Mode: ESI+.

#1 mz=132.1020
70.066/70 C4H8N+; 74.024/14 C2H4NO2+; 84.081/3; 85.084/6; 86.060/6 C4H8NO+; 86.097/16 C5H12N+;
87.055/11; 88.039/2; 90.055/100 C3H8NO2+; 114.066/2; 115.087/5; 116.071/33 C5H10NO2+;
123.079/3
-> Likely formula C6H13NO2 ([M+H]+, ion C6H14NO2+). (p = 0.87). Eluted at 0.2 min.
Possible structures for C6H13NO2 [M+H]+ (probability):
Leucine, CC(C)CC(N)C(=O)O 14%
Isoleucine, CCC(C)C(N)C(=O)O 6%
none of these 80%
